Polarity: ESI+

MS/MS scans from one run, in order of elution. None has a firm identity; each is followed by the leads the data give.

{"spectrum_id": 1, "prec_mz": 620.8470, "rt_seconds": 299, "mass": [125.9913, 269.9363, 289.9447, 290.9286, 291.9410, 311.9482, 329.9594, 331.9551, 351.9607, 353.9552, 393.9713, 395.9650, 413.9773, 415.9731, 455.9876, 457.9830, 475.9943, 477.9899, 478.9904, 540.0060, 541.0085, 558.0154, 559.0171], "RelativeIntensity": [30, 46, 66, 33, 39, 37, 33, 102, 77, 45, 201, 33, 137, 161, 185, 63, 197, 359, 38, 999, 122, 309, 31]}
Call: Likely inorganic or metal-containing ion. Estimated probability 0.80.

{"spectrum_id": 2, "prec_mz": 417.3369, "rt_seconds": 338, "mass": [137.0600, 138.0634, 163.0729, 177.0901, 189.0028, 321.2096, 339.2229, 357.2321], "RelativeIntensity": [999, 62, 79, 96, 50, 53, 104, 50], "label": ["C8H9O2+", "", "", "", "", "", "", ""]}
Call: Ion formula C27H45O3+; adduct and structure open. A better scan would help confirm this. Estimated probability 0.97.

{"spectrum_id": 3, "prec_mz": 397.2713, "rt_seconds": 351, "mass": [93.0709, 105.0713, 107.0863, 115.9625, 121.1004, 135.1162, 147.1193, 149.1319, 161.1317, 173.1311, 174.9926, 175.1504, 181.1221, 189.0032, 189.1639, 203.1809, 215.1790, 221.1562, 229.1955, 247.1713, 263.1998, 275.2033, 321.2594, 339.2709, 357.2779, 358.2804, 395.2253, 397.2719], "RelativeIntensity": [83, 54, 120, 116, 77, 174, 112, 76, 46, 54, 48, 62, 75, 55, 46, 81, 71, 54, 68, 63, 85, 64, 65, 65, 541, 135, 89, 999], "label": ["C7H9+", "", "C8H11+", "", "C9H13+", "C10H15+", "", "C11H17+", "", "", "", "", "C11H17O2+", "", "C14H21+", "", "C16H23+ (loss of C8H15NaO3)", "", "C17H25+ (loss of C7H13NaO3)", "", "", "", "C24H33+ (loss of H5NaO3)", "", "", "", "", "precursor"]}
Call: Best ion formula, uncertain: C24H38NaO3+. Estimated probability 0.53.

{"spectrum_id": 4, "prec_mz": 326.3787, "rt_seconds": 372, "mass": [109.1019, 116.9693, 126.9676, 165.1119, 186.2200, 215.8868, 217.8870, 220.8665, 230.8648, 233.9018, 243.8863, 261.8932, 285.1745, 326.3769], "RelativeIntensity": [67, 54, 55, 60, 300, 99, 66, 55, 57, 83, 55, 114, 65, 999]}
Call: Best ion formula, uncertain: C22H48N+.

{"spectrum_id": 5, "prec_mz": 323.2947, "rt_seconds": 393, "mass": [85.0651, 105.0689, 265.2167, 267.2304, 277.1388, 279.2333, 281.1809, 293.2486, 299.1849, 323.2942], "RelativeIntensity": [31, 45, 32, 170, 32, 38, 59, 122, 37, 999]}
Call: Best ion formula, uncertain: C21H39O2+. A better scan would help confirm this.

{"spectrum_id": 6, "prec_mz": 783.5751, "rt_seconds": 408, "mass": [337.2522, 355.2630, 356.2672, 357.2771, 358.2762], "RelativeIntensity": [64, 999, 220, 196, 32], "label": ["C24H33O+", "C24H35O2+", "", "", ""]}
Call: [M+H]+ of C48H78O8; a weak lead is CC(CCC(=O)O)C1CCC2C3C(O)CC4CC(OC(=O)CCC(C)C5CCC6C7C(O)CC8CC(O)CCC8(C)C7CC(O)C56C)CCC4(C)C3CCC12C or something close to it. Estimated probability 0.51.
Possible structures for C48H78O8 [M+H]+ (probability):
  CC(CCC(=O)O)C1CCC2C3C(O)CC4CC(OC(=O)CCC(C)C5CCC6C7C(O)CC8CC(O)CCC8(C)C7CC(O)C56C)CCC4(C)C3CCC12C: 0.37
  CC(CCC(=O)OC1CCC2(C)C(C1)CC(O)C1C2CC(O)C2(C)C(C(C)CCC(=O)O)CCC12)C1CCC2C3CCC4CC(O)CCC4(C)C3CC(O)C12C: 0.12
  CC(CCC(=O)OC1CCC2(C)C(C1)CC(O)C1C2CC(O)C2(C)C(C(C)CCC(=O)O)CCC12)C1CCC2C3C(O)CC4CC(O)CCC4(C)C3CCC12C: 0.07
  other: 0.44

{"spectrum_id": 7, "prec_mz": 605.3809, "rt_seconds": 413, "mass": [109.1009, 121.1016, 135.1172, 147.1166, 149.1326, 161.1328, 175.1460, 181.1224, 185.0953, 195.1375, 203.1789, 215.1774, 221.1515, 231.1005, 247.1681, 261.1852, 263.2050, 275.2029, 311.2745, 321.2578, 322.2626, 339.2681, 357.2788, 358.2822, 359.2883], "RelativeIntensity": [31, 43, 54, 44, 85, 56, 53, 46, 102, 46, 47, 60, 71, 41, 70, 92, 30, 56, 38, 121, 41, 96, 999, 252, 32], "label": ["", "C9H13+", "C10H15+", "C11H15+", "C11H17+", "C12H17+", "", "C11H17O2+", "", "C12H19O2+", "C15H23+", "", "", "", "", "C17H25O2+", "", "", "", "C24H33+", "", "C24H35O+", "C24H37O2+", "", ""]}
Call: C38H53O6+; most likely C38H52O6 as [M+H]+. No structure assigned. Estimated probability 0.86.
Possible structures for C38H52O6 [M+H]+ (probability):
  COc1ccc2cc(C(C)C(=O)OC3CCC4(C)C(CCC5C4CC(O)C4(C)C(C(C)CCC(=O)O)CCC54)C3)ccc2c1 (in silico): 0.17
  other: 0.83

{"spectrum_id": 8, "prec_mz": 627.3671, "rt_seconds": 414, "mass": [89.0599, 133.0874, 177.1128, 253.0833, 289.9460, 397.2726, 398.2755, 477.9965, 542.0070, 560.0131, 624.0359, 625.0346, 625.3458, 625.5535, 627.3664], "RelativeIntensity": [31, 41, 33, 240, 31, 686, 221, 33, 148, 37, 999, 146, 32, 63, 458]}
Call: Best ion formula, uncertain: C38H52NaO6+.

{"spectrum_id": 9, "prec_mz": 401.3422, "rt_seconds": 415, "mass": [109.0637, 115.9639, 117.9598, 131.9771, 133.9715, 137.0600, 138.0632, 149.0955, 151.0757, 163.0727, 177.0904, 178.0948, 191.1061, 311.2989], "RelativeIntensity": [35, 78, 89, 54, 39, 999, 95, 34, 45, 109, 305, 60, 54, 85], "label": ["", "", "", "", "", "C8H9O2+", "", "", "C9H11O2+", "", "C11H13O2+", "", "C12H15O2+", ""]}
Call: C27H45O2+; most likely C27H44O2 as [M+H]+. No structure assigned. A better scan would help confirm this. Estimated probability 0.72.
Possible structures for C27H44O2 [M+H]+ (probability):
  2,8-dimethyl-2-(4,8,12-trimethyltridecyl)chromen-6-ol, Cc1cc(O)cc2c1OC(C)(CCCC(C)CCCC(C)CCCC(C)C)C=C2: 0.12
  CC(=CCCC(C)CCCC1(C)CCc2cc(O)cc(C)c2O1)CCCC(C)C: 0.05
  CC(C)=CCCC(C)CCCC(C)CCCC1(C)CCc2cc(O)cc(C)c2O1: 0.04
  CC(=CCCC1(C)CCc2cc(O)cc(C)c2O1)CCCC(C)CCCC(C)C: 0.03
  other: 0.76

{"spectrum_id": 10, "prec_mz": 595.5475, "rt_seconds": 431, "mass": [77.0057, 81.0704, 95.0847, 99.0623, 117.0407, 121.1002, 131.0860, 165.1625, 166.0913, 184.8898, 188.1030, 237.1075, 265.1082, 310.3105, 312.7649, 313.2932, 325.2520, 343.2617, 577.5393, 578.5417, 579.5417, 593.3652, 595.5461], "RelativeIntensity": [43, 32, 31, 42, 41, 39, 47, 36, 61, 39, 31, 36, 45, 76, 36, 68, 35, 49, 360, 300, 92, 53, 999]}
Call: Mass differences fit H2O to 577.5393. Small ions: 131.0860 C10H11+, 81.0704 C6H9+. Formula: undetermined. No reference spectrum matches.

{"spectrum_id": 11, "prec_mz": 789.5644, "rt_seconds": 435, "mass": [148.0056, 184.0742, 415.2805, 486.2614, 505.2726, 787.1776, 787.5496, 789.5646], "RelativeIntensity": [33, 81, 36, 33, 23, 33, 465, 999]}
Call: Best ion formula, uncertain: C48H78NaO7+. A better scan would help confirm this.

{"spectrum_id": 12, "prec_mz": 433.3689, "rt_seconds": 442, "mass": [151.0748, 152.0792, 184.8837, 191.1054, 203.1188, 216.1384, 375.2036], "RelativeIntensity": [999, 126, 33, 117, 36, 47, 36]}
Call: Candidate ion formulas, none certain: C28H49O3+ 0.58. If right, neutral C28H48O3, [M+H]+. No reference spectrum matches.

{"spectrum_id": 13, "prec_mz": 691.5506, "rt_seconds": 463, "mass": [111.1165, 119.0837, 123.1172, 141.1281, 147.1166, 155.1389, 161.1311, 175.1506, 179.1444, 193.1227, 245.2290, 253.2564, 261.1870, 263.2384, 275.1989, 281.2476, 282.2561, 299.2586, 300.2620, 311.2798, 321.2570, 339.2654, 357.2788, 358.2796, 359.2867, 522.5229, 633.1479, 688.4408], "RelativeIntensity": [87, 61, 56, 102, 87, 62, 99, 76, 80, 70, 124, 57, 89, 245, 66, 382, 78, 274, 109, 63, 74, 135, 999, 235, 67, 118, 95, 126], "label": ["C8H15+", "", "C9H15+", "C9H17O+", "C11H15+", "", "", "", "", "C12H17O2+", "", "", "", "C18H31O+", "", "C18H33O2+", "", "C18H35O3+", "", "", "C24H33+", "", "C24H37O2+", "", "", "", "", ""]}
Call: Best ion formula, uncertain: C42H75O7+. Estimated probability 0.80.

{"spectrum_id": 14, "prec_mz": 714.5515, "rt_seconds": 490, "mass": [119.0859, 145.1005, 175.1458, 195.0045, 213.1686, 216.1852, 245.2254, 250.2532, 254.2453, 262.2537, 263.2586, 264.2638, 272.2578, 280.2665, 306.2774, 338.2545, 339.2682, 340.2751, 414.2978, 415.3053, 516.4802, 517.4786, 518.4938, 534.4889, 535.4943, 696.5306, 697.5440, 711.6396], "RelativeIntensity": [42, 50, 61, 43, 48, 41, 67, 70, 67, 999, 184, 77, 90, 134, 41, 59, 105, 49, 89, 79, 175, 120, 68, 154, 89, 53, 46, 41], "label": ["C9H11+", "C11H13+", "", "", "", "", "", "C17H32N+", "", "C18H32N+", "", "", "C16H34NO2+", "", "", "C16H36NO6+", "C24H35O+", "", "", "C23H43O6+", "C34H62NO2+ (loss of C6H14O7)", "C38H61+ (loss of C2H15NO9)", "C34H64NO2+ (loss of C6H12O7)", "C34H64NO3+ (loss of C6H12O6)", "", "", "", ""]}
Call: A weak lead: HexCer 34:2;O3, C40H75NO9, [M+H]+. Estimated probability 0.51.

{"spectrum_id": 15, "prec_mz": 668.6342, "rt_seconds": 492, "mass": [121.1019, 149.1337, 161.1291, 163.1510, 177.1116, 189.1621, 201.1651, 221.1546, 247.1708, 263.2401, 277.2161, 282.2791, 283.2867, 293.2177, 299.2619, 311.2926, 312.2965, 337.2525, 339.2671, 355.2621, 357.2796, 412.2862, 494.4945, 495.4907, 622.0251, 665.6198, 666.6045, 668.6348], "RelativeIntensity": [59, 117, 59, 77, 69, 69, 69, 70, 69, 72, 123, 484, 79, 118, 78, 252, 69, 79, 67, 112, 399, 107, 129, 87, 107, 65, 63, 999], "label": ["C9H13+", "C11H17+", "", "", "", "", "C15H21+", "C14H21O2+", "C16H23O2+", "", "C18H29O2+", "C18H36NO+", "", "", "C21H33N+•", "", "", "C24H33O+", "", "C24H35O2+", "C24H37O2+", "", "C32H64NO2+ (loss of C13H18)", "", "", "", "", "precursor"]}
Call: Best ion formula, uncertain: C45H82NO2+. Estimated probability 0.78.

{"spectrum_id": 16, "prec_mz": 673.5393, "rt_seconds": 493, "mass": [95.0859, 119.0848, 125.0983, 133.1022, 141.1255, 147.1185, 149.1326, 161.1343, 175.1481, 193.1221, 195.1386, 215.1782, 221.1532, 245.2301, 247.1704, 261.1833, 263.2379, 275.2029, 309.2570, 311.2699, 321.2565, 339.2682, 340.2682, 355.2632, 357.2791, 358.2837, 359.2861, 670.6398], "RelativeIntensity": [35, 34, 49, 52, 34, 60, 67, 86, 35, 41, 43, 86, 68, 56, 45, 80, 80, 55, 37, 42, 81, 156, 37, 72, 999, 284, 51, 45], "label": ["", "", "", "C10H13+", "", "", "C11H17+", "", "", "C12H17O2+", "C12H19O2+", "", "C14H21O2+", "", "C16H23O2+", "", "C18H31O+", "", "", "", "", "C24H35O+", "", "C24H35O2+", "C24H37O2+", "", "", ""]}
Call: Best ion formula, uncertain: C42H73O6+. Estimated probability 0.55.
Possible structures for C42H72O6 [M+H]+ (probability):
  CCCCCCC(O)CC=CCCCCCCCC(=O)OC1CCC2(C)C(CCC3C2CC(O)C2(C)C(C(C)CCC(=O)O)CCC32)C1 (in silico): 0.07
  CCCCCCC(O)CC=CCCCCCCCC(=O)OC1CCC2(C)C(C1)CC(O)C1C2CCC2(C)C(C(C)CCC(=O)O)CCC12 (in silico): 0.04
  other: 0.89

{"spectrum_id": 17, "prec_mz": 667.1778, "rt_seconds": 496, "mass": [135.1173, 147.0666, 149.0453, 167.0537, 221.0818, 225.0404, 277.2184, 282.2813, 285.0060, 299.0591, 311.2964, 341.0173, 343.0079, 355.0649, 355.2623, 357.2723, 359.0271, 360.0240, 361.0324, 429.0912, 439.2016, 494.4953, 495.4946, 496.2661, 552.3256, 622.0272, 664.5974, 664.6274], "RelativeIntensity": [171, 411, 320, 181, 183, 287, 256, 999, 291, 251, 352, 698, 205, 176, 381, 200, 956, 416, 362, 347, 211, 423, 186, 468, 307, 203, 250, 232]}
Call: Likely siloxane background ion. A better scan would help confirm this. Estimated probability 0.93.

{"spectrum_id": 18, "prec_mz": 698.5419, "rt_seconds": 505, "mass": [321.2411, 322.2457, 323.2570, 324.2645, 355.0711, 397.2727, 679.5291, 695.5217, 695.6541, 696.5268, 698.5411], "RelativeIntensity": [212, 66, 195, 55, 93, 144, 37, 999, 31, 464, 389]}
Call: Best ion formula, uncertain: C42H74NaO6+. The selected precursor is its M+1 isotope peak.

{"spectrum_id": 19, "prec_mz": 734.5338, "rt_seconds": 510, "mass": [243.2197, 357.2880, 434.2669, 436.2788, 452.2815, 454.2923, 455.2971, 464.2900, 595.4348, 596.4396, 597.4366, 617.4125, 618.4175, 659.5255, 696.5367, 701.5140, 702.5135, 717.3323, 731.4580, 731.5291, 731.6248, 732.5223, 734.5326], "RelativeIntensity": [28, 31, 42, 24, 54, 625, 149, 27, 128, 45, 25, 75, 51, 23, 32, 149, 50, 28, 22, 24, 21, 66, 999], "label": ["", "", "C23H36N3O5+", "", "", "C23H40N3O6+", "", "", "", "", "", "", "", "", "", "", "", "", "", "", "", "", "precursor"]}
Call: Best ion formula, uncertain: C41H72N3O8+. A better scan would help confirm this. Estimated probability 0.63.
Possible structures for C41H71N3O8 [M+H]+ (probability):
  CCCCCCCCOC(=O)CCC(C)C1CCC2C3C(OC(=O)CCN)CC4CC(OC(=O)CCN)CCC4(C)C3CC(OC(=O)CCN)C12C: 0.29
  other: 0.71
